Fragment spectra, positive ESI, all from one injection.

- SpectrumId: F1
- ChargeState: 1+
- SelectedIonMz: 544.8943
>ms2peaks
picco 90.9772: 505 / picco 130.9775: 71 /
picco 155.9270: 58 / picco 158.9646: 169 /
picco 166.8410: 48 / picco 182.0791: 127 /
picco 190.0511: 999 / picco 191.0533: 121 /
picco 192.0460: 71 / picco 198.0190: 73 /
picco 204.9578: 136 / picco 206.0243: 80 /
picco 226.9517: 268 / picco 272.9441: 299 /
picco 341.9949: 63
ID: Likely inorganic or metal-containing ion. A better scan would help confirm this. Retention time: 0.6 min.

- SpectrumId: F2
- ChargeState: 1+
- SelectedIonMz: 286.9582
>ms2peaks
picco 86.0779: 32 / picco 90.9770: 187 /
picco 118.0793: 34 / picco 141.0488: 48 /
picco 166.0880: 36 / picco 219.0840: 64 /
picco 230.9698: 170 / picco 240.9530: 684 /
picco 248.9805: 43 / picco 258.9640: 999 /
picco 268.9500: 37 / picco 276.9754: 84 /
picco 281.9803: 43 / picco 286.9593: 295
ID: Likely inorganic or metal-containing ion. Retention time: 0.5 min.

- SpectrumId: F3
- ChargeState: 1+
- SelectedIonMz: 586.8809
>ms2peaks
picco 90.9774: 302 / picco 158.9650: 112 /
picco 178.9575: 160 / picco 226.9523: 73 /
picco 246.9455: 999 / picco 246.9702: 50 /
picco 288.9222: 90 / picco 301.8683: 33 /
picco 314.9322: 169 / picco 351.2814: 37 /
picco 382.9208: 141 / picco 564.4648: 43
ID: Likely inorganic or metal-containing ion. Retention time: 0.6 min.

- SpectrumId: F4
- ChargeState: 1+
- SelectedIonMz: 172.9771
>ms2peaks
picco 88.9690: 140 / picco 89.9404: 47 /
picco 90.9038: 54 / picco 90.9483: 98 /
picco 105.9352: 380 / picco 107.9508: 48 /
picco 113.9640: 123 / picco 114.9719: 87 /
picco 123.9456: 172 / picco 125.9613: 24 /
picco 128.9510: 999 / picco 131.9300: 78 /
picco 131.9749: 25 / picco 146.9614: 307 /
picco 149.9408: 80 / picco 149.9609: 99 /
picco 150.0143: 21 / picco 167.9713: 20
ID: Likely inorganic or metal-containing ion. Retention time: 0.8 min.

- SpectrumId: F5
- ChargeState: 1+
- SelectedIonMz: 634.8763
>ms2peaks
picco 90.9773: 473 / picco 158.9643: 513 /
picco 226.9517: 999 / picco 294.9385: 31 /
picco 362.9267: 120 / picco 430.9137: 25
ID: Likely inorganic or metal-containing ion. Retention time: 0.6 min.

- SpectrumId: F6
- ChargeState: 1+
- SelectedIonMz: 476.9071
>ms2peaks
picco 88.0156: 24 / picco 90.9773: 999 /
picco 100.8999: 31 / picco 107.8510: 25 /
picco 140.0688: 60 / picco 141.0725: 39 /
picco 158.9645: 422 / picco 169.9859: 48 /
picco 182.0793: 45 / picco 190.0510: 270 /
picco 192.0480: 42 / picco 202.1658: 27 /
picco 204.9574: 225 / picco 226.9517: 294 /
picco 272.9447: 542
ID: Likely inorganic or metal-containing ion. Retention time: 0.6 min.

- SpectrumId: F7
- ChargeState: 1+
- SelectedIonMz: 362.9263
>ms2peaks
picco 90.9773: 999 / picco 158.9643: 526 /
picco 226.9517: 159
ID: Reads as salt cluster ion (C5H5O10Na6+). Retention time: 0.6 min.

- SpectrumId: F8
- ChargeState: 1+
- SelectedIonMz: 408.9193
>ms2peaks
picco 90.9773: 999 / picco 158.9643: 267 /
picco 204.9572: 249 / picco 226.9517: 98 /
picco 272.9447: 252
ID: Likely inorganic or metal-containing ion. Retention time: 0.6 min.

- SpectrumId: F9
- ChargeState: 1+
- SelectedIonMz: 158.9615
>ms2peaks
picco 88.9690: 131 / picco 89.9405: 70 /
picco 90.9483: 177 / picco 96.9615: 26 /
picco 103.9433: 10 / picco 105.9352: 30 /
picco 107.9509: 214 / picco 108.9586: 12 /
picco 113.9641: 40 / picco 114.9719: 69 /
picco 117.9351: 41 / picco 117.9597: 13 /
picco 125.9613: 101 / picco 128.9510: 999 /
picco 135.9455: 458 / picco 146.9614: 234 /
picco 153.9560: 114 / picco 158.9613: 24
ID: Likely inorganic or metal-containing ion. Retention time: 1.2 min.

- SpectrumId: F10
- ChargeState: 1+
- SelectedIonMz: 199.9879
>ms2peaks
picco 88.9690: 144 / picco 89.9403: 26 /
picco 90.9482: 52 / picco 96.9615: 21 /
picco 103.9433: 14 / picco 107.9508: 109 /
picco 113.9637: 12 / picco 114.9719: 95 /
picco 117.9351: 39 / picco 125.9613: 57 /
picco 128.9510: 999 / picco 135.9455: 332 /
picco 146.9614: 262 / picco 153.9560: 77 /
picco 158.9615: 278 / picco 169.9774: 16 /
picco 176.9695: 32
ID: Likely inorganic or metal-containing ion. Retention time: 0.9 min.

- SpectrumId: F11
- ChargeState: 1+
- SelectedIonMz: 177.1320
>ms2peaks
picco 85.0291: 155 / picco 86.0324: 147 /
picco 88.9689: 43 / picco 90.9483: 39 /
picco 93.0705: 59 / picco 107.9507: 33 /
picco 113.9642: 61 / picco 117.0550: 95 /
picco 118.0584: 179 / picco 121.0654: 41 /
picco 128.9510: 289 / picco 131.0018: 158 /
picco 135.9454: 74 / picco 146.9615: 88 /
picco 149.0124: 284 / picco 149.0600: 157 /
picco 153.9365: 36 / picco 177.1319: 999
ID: Best ion formula, uncertain: C8H18NO3+. What was isolated is the M+1 isotope of that ion. Retention time: 0.6 min.

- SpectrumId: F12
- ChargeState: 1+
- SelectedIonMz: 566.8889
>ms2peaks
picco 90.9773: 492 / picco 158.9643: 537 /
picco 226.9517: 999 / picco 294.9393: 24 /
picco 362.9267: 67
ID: Likely inorganic or metal-containing ion. Retention time: 0.6 min.

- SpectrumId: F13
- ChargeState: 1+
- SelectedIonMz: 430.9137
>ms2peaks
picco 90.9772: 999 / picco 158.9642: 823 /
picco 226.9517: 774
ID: Reads as salt cluster ion (C6H6O12Na7+). Retention time: 0.6 min.

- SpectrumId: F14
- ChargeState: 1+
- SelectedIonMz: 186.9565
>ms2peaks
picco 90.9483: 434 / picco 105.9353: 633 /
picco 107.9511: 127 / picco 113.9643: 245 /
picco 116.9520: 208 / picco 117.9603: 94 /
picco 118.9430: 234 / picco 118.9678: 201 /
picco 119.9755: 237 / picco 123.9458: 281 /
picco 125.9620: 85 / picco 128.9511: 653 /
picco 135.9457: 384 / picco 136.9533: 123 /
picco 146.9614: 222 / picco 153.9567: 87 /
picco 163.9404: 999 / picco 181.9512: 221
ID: Likely inorganic or metal-containing ion. Retention time: 0.8 min.

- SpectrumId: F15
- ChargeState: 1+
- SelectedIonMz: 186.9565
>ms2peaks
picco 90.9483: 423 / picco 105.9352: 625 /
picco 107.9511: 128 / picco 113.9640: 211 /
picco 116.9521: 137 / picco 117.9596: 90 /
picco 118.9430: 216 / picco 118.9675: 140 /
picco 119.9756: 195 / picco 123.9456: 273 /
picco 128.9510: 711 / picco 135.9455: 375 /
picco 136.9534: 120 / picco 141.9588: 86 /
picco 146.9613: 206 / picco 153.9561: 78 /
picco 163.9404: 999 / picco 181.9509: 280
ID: Likely inorganic or metal-containing ion. Retention time: 1.2 min.

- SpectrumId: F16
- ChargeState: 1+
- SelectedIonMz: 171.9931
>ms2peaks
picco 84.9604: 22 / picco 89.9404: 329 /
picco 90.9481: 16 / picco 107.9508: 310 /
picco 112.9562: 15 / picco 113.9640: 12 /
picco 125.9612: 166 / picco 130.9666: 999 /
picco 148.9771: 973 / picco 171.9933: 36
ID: Likely inorganic or metal-containing ion. Retention time: 1.5 min.

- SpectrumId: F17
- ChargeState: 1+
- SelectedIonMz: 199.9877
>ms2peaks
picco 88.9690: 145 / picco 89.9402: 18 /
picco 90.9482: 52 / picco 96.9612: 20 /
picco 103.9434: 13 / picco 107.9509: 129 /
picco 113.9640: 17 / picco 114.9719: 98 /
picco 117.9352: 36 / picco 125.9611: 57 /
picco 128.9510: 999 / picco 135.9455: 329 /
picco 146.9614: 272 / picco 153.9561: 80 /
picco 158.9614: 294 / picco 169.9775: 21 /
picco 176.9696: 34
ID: Likely inorganic or metal-containing ion. Retention time: 1.3 min.

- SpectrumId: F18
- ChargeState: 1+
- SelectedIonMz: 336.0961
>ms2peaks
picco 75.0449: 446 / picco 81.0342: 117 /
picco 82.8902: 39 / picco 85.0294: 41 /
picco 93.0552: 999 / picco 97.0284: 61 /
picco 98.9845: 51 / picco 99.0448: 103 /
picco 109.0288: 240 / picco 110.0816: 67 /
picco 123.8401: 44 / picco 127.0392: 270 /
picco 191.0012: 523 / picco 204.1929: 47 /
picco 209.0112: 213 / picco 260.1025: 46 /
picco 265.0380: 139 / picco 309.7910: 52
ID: Tentatively O=S(=O)(O)CC1OC(OCC(O)CO)C(O)C(O)C1O or a related isomer (C9H18O10S, [M+NH4]+). Likely class: Glycerolipids. Retention time: 0.7 min.
Possible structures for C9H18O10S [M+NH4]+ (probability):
O=S(=O)(O)CC1OC(OCC(O)CO)C(O)C(O)C1O (68%)
O=S(=O)(O)CC1OC(OC(CO)CO)C(O)C(O)C1O (9%)
other (23%)

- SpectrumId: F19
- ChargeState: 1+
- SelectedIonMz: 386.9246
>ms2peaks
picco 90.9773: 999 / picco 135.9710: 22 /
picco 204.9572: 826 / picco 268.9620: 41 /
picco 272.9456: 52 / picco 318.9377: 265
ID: Likely inorganic or metal-containing ion. Retention time: 0.6 min.

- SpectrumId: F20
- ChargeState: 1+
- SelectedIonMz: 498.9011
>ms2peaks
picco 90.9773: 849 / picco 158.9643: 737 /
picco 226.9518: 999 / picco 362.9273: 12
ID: Reads as salt cluster ion (C7H3O10F6Na6+). Retention time: 0.6 min.

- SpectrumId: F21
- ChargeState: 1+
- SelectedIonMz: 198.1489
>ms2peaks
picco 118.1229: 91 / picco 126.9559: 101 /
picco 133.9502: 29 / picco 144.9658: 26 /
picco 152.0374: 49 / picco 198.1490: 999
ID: Likely formula C11H19NO2 ([M+H]+, ion C11H20NO2+). Retention time: 0.8 min.

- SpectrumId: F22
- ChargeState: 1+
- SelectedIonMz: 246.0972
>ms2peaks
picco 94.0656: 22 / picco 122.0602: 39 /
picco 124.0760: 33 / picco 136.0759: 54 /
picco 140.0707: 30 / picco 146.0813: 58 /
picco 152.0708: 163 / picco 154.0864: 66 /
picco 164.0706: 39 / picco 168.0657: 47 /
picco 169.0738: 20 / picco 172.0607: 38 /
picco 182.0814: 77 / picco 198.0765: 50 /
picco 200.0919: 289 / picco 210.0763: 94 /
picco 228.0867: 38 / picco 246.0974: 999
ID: [M+H]+ of C10H15NO6; best candidate, uncertain: Mycosporine glycine, COC1=C(NCC(=O)O)CC(O)(CO)CC1=O. Likely class: Carboxylic acids and derivatives. Retention time: 0.8 min.
Possible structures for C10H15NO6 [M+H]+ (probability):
Mycosporine glycine, COC1=C(NCC(=O)O)CC(O)(CO)CC1=O (53%)
other (47%)

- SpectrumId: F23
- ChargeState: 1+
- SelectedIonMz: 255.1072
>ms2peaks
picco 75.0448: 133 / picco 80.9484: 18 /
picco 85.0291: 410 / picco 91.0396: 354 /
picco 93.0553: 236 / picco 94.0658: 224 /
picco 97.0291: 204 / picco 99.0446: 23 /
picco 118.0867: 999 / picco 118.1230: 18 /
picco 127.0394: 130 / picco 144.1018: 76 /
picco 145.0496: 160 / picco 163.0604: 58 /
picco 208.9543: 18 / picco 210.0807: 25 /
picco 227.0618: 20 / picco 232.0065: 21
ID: Likely formula C9H18O8 ([M+H]+, ion C9H19O8+). Retention time: 0.6 min.
Possible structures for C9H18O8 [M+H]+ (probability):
OCC(O)COC1OC(CO)C(O)C(O)C1O (48%)
2-(alpha-galactosyl)glycerol, OCC(CO)OC1OC(CO)C(O)C(O)C1O (24%)
OCC(CO)OC1(O)COC(CO)C(O)C1O (4%)
other (24%)

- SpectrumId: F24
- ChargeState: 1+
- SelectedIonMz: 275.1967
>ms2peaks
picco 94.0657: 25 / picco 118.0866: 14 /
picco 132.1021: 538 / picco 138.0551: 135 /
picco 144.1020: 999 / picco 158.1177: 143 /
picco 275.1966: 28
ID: Best ion formula, uncertain: C13H27N2O4+. Likely class: Carboxylic acids and derivatives. Retention time: 0.6 min.

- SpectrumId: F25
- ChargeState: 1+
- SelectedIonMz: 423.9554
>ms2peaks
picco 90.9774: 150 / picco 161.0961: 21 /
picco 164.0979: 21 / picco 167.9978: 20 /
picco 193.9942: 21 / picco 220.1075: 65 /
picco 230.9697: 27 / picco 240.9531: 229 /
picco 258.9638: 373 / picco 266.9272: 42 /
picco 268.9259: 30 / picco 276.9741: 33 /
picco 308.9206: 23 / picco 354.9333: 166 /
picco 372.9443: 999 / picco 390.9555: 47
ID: Likely inorganic or metal-containing ion. Retention time: 0.5 min.

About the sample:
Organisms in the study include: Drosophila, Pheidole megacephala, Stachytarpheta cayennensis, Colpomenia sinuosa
MS platform: Q Exactive
Extract: methanol-water (4:1)
Method: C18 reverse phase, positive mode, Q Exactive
Latitude and longitude as deposited: 21.65 N, 158.07 W
Material: insect
Title: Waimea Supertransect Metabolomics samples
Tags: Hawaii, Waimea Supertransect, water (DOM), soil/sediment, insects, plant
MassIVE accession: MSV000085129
